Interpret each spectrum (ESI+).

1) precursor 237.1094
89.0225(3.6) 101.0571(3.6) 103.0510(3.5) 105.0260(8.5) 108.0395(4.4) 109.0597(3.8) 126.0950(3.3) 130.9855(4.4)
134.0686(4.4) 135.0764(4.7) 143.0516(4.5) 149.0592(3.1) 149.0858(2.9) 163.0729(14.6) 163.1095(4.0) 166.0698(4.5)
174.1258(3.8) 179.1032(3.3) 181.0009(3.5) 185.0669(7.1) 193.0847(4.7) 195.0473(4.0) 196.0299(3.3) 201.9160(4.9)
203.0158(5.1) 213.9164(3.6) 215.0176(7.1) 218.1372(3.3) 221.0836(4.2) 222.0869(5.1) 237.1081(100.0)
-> Losses from the precursor: C2H2O3 to 163.1095. Small ions: 89.0225 C3H5O3+. Elutes at 2.2 min.

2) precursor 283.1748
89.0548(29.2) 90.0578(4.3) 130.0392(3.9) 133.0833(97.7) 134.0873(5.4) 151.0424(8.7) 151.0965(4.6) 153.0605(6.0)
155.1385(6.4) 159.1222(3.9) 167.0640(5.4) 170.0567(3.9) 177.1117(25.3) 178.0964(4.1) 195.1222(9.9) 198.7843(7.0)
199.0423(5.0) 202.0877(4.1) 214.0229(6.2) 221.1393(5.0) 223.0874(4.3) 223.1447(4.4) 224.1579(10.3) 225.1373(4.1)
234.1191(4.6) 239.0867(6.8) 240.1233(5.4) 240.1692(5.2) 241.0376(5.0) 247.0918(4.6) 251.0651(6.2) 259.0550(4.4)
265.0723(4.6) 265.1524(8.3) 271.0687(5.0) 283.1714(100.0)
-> Tentative composition C12H27O7+. Elutes at 2.2 min.

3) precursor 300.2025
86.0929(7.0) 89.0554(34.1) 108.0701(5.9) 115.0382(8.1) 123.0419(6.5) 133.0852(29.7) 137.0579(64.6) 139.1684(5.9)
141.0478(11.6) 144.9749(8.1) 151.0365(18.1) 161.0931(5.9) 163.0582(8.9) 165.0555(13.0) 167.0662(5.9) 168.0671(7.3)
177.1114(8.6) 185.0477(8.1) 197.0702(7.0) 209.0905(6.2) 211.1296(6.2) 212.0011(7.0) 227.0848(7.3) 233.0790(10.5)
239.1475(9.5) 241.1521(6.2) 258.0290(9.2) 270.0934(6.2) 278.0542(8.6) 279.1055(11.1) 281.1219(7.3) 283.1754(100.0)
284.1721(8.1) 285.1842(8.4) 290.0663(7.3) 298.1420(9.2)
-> Tentative composition C12H30NO7+. Another ion of the same compound would help confirm this. Elutes at 2.2 min.
Assigned peaks: m/z 284.1721 C11H26NO7+ (CH4 lost); m/z 283.1754 C12H27O7+ (NH3 lost); m/z 239.1475 C10H23O6+ (C2H7NO lost); m/z 163.0582 C6H11O5+; m/z 137.0579 C8H9O2+; m/z 133.0852 C6H13O3+; m/z 123.0419 C7H7O2+; m/z 115.0382 C5H7O3+

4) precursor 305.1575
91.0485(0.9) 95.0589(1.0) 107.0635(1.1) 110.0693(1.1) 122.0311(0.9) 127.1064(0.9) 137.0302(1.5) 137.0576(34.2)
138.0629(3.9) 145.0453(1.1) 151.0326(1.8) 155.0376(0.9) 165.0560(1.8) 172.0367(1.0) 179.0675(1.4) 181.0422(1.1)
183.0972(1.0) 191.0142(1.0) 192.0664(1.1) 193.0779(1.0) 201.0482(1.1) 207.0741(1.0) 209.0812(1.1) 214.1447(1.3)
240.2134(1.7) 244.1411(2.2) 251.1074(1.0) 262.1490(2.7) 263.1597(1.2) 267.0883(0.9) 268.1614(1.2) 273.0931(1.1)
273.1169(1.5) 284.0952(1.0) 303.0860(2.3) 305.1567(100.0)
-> Tentatively Hexaethylene glycol, OCCOCCOCCOCCOCCOCCO (C12H26O7, [M+Na]+). Another ion of the same compound would help confirm this. Elutes at 2.2 min.

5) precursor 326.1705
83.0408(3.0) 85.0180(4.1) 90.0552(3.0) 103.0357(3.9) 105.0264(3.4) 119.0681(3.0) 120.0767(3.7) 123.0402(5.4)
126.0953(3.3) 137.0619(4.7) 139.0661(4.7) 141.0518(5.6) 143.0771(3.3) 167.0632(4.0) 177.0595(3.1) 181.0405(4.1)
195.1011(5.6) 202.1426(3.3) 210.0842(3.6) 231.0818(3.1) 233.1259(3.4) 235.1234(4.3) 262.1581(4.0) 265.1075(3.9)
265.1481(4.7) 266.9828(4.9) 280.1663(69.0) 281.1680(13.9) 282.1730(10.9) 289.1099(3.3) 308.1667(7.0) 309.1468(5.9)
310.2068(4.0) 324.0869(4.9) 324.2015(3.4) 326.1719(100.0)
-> Likely formula C15H23N3O5 ([M+H]+, ion C15H24N3O5+). This scan alone may not settle the call. Elutes at 2.2 min.
Structure candidates for C15H23N3O5 [M+H]+, most likely first: O=C(O)CCCCCCCC(=O)NC(Cc1cnc[nH]1)C(=O)O (in silico), p=14%; not listed, p=86%
Assigned peaks: m/z 326.1719 precursor; m/z 280.1663 C14H22N3O3+ (CH2O2 lost); m/z 265.1075 C14H17O5+ (CH7N3 lost); m/z 233.1259 C13H17N2O2+ (C2H7NO3 lost); m/z 210.0842 C9H12N3O3+; m/z 202.1426 C10H20NO3+; m/z 195.1011 C11H15O3+; m/z 123.0402 C2H7N2O4+; m/z 120.0767 C3H10N3O2+; m/z 90.0552 C3H8NO2+

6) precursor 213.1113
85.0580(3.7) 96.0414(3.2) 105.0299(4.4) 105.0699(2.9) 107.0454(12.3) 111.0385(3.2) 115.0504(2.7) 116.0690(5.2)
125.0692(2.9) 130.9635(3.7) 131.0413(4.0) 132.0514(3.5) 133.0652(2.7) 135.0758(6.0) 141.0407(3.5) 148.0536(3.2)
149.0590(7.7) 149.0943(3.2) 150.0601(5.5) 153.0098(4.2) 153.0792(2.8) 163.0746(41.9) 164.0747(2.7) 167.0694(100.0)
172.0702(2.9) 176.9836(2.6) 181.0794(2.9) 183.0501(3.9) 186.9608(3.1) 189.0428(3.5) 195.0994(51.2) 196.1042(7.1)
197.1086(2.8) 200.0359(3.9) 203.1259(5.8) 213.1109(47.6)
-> Tentatively 4-(3-hydroxypropyl)-2,6-dimethoxyphenol, COc1cc(CCCO)cc(OC)c1O (C11H16O4, [M+H]+). Elutes at 2.2 min.
Structure candidates for C11H16O4 [M+H]+, most likely first: 4-(3-hydroxypropyl)-2,6-dimethoxyphenol, COc1cc(CCCO)cc(OC)c1O, p=55%; not listed, p=45%
Assigned peaks: m/z 213.1109 precursor; m/z 195.0994 C11H15O3+ (H2O lost); m/z 167.0694 C9H11O3+ (C2H6O lost); m/z 163.0746 C10H11O2+ (CH6O2 lost); m/z 149.0590 C9H9O2+ (C2H8O2 lost)

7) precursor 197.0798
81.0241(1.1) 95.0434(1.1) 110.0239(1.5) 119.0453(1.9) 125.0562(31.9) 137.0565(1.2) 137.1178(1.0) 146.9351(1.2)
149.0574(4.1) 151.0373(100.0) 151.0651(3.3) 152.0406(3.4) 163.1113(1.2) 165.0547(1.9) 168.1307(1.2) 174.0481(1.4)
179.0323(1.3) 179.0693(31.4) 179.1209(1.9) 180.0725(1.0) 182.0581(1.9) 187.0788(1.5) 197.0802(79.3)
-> Likely formula C10H12O4 ([M+H]+, ion C10H13O4+). This scan alone may not settle the call. Elutes at 2.2 min.
Structure candidates for C10H12O4 [M+H]+, most likely first: beta-Hydroxypropiovanillone, COc1cc(C(=O)CCO)ccc1O, p=31%; Ethyl vanillate, CCOC(=O)c1ccc(O)c(OC)c1, p=7%; 2,4'-dihydroxy-3'-methoxypropiophenone, COc1cc(C(=O)C(C)O)ccc1O, p=3%; not listed, p=59%
Assigned peaks: m/z 197.0802 precursor; m/z 179.0693 C10H11O3+ (H2O lost); m/z 151.0373 C8H7O3+ (C2H6O lost); m/z 149.0574 C9H9O2+ (CH4O2 lost)

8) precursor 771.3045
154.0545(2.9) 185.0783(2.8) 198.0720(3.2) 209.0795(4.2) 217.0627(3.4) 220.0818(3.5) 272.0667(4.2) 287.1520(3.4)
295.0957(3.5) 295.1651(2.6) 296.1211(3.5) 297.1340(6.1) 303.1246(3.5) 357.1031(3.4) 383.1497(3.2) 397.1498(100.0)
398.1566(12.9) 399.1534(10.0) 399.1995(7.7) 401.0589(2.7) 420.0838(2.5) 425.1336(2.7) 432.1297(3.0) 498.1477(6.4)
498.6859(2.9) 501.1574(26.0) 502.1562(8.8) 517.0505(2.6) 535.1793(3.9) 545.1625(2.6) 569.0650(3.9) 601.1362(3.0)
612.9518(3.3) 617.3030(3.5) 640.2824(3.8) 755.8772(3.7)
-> The ion is C34H52NaO18+. This scan alone may not settle the call. Elutes at 2.2 min.
Assigned peaks: m/z 397.1498 C19H25O9+; m/z 297.1340 C15H21O6+

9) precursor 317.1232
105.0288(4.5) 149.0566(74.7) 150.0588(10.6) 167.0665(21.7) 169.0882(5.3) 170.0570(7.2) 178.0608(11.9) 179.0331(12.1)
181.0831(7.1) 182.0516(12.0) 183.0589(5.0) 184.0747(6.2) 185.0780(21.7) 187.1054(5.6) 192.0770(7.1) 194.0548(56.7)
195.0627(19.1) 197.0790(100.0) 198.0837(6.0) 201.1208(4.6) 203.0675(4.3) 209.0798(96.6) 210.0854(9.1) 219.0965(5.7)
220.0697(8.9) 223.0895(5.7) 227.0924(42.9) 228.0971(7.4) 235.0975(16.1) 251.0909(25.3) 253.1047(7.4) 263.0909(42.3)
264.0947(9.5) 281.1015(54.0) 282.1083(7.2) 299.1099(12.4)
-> Likely formula C14H20O8 ([M+H]+, ion C14H21O8+). Elutes at 2.3 min.
Assigned peaks: m/z 299.1099 C14H19O7+ (H2O lost); m/z 281.1015 C14H17O6+ (2 H2O lost); m/z 263.0909 C14H15O5+ (3 H2O lost); m/z 253.1047 C13H17O5+ (CH2O2 + H2O lost); m/z 251.0909 C13H15O5+ (CH6O3 lost); m/z 235.0975 C13H15O4+ (CH6O4 lost); m/z 227.0924 C11H15O5+ (C3H6O3 lost); m/z 209.0798 C11H13O4+; m/z 203.0675 C12H11O3+; m/z 197.0790 C10H13O4+; m/z 195.0627 C10H11O4+

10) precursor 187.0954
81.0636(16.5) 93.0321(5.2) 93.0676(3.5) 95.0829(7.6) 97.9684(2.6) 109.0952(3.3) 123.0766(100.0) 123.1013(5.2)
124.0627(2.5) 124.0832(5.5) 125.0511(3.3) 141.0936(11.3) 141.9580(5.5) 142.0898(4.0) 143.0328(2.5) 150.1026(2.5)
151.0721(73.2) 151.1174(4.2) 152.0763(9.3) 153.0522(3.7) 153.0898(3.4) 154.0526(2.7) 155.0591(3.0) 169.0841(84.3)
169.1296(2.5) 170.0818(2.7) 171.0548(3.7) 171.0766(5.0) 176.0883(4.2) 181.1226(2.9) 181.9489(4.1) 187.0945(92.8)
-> The ion is C9H15O4+. This scan alone may not settle the call. Elutes at 2.3 min.

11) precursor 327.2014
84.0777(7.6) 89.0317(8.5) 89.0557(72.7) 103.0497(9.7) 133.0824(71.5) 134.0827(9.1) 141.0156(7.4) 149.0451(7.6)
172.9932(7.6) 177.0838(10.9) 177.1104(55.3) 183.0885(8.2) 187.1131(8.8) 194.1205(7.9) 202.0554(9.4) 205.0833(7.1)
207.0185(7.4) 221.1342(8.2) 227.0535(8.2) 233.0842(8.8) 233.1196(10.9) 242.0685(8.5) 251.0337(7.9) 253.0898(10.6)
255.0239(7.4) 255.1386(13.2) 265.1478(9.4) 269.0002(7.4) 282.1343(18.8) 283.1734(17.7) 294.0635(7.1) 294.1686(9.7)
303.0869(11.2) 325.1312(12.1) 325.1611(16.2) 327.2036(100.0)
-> Tentative composition C14H31O8+. Elutes at 2.3 min.

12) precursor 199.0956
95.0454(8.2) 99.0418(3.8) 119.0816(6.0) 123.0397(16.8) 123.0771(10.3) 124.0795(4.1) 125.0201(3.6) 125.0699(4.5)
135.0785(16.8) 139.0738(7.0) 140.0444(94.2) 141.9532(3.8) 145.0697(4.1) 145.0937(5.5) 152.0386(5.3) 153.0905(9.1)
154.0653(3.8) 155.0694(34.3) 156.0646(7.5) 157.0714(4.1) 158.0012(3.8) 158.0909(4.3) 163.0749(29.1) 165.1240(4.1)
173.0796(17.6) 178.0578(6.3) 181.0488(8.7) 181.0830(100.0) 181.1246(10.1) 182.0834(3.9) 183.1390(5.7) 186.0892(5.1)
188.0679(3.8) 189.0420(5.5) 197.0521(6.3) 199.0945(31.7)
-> The ion is C10H15O4+. This scan alone may not settle the call. Elutes at 2.3 min.

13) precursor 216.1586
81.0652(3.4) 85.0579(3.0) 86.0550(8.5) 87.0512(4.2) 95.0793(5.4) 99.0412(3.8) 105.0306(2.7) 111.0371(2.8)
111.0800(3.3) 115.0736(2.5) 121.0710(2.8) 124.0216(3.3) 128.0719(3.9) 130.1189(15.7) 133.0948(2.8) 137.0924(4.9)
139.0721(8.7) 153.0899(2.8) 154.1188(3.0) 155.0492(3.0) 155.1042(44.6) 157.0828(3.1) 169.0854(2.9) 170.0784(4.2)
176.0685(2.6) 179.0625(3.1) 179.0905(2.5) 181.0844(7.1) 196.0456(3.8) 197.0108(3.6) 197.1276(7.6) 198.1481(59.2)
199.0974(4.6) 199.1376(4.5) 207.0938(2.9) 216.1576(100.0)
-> Tentative composition C11H22NO3+. Elutes at 2.3 min.

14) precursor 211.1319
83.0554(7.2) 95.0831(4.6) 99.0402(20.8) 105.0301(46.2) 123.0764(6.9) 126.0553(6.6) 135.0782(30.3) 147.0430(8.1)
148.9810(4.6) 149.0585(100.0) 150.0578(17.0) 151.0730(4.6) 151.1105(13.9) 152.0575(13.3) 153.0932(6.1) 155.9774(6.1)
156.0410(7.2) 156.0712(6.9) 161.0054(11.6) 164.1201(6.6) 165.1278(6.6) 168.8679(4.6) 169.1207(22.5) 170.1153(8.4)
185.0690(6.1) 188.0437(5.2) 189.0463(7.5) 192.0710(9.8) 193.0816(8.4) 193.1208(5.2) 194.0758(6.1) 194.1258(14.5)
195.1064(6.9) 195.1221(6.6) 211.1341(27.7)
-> Tentative composition C12H19O3+. Elutes at 2.3 min.
Assigned peaks: m/z 211.1341 precursor; m/z 193.1208 C12H17O2+ (H2O lost); m/z 169.1207 C10H17O2+ (C2H2O lost); m/z 165.1278 C11H17O+ (CH2O2 lost); m/z 151.1105 C10H15O+ (C2H4O2 lost); m/z 151.0730 C9H11O2+ (C3H8O lost); m/z 149.0585 C9H9O2+ (C3H10O lost); m/z 135.0782 C9H11O+ (C3H8O2 lost)

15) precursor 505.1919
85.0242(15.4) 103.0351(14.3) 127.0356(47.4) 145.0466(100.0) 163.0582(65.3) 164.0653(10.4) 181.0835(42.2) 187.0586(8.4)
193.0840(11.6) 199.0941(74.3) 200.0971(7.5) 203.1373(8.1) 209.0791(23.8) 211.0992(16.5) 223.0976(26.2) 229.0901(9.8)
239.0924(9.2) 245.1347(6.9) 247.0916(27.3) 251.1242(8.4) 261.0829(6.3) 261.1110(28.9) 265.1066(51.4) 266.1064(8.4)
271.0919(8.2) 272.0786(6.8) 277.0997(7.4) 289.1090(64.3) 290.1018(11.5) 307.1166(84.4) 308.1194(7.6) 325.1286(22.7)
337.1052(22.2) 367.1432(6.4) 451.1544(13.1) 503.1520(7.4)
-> Likely formula C22H32O13 ([M+H]+, ion C22H33O13+). Elutes at 2.3 min.
Assigned peaks: m/z 451.1544 C22H27O10+ (3 H2O lost); m/z 325.1286 C16H21O7+; m/z 307.1166 C16H19O6+; m/z 289.1090 C9H21O10+; m/z 265.1066 C14H17O5+; m/z 261.1110 C15H17O4+; m/z 261.0829 C7H17O10+; m/z 251.1242 C14H19O4+; m/z 245.1347 C12H21O5+; m/z 239.0924 C12H15O5+; m/z 229.0901 C7H17O8+; m/z 223.0976 C12H15O4+; m/z 209.0791 C11H13O4+; m/z 199.0941 C10H15O4+; m/z 193.0840 C11H13O3+; m/z 187.0586 C8H11O5+; m/z 181.0835 C10H13O3+; m/z 163.0582 C6H11O5+

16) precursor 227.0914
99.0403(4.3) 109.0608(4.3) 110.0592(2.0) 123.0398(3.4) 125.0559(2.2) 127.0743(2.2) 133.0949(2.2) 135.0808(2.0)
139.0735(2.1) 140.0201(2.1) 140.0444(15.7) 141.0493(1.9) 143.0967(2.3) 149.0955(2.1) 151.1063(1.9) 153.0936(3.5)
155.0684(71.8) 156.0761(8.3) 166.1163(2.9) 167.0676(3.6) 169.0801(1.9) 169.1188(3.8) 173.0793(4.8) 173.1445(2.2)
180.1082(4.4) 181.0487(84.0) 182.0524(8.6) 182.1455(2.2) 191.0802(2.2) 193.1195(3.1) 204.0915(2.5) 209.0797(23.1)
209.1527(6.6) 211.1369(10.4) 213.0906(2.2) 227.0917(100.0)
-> Likely formula C11H14O5 ([M+H]+, ion C11H15O5+). This scan alone may not settle the call. Elutes at 2.3 min.
Structure candidates for C11H14O5 [M+H]+, most likely first: COc1cc(C(=O)CCO)cc(OC)c1O, p=30%; 3-hydroxy-1-(2-hydroxy-4,5-dimethoxyphenyl)propan-1-one, COc1cc(O)c(C(=O)CCO)cc1OC, p=13%; 3-hydroxy-1-(3-hydroxy-4,5-dimethoxyphenyl)propan-1-one, COc1cc(C(=O)CCO)cc(O)c1OC, p=5%; 3-hydroxy-1-(2-hydroxy-4,6-dimethoxyphenyl)propan-1-one, COc1cc(O)c(C(=O)CCO)c(OC)c1, p=3%; not listed, p=49%
Assigned peaks: m/z 227.0917 precursor; m/z 209.0797 C11H13O4+ (H2O lost); m/z 181.0487 C9H9O4+ (C2H6O lost); m/z 173.0793 C8H13O4+ (C3H2O lost); m/z 155.0684 C8H11O3+ (C3H4O2 lost)

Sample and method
Species: Homo sapiens
MS platform: maXis
Material: skin
Clinical group: healthy
Study: DrugMetabolism
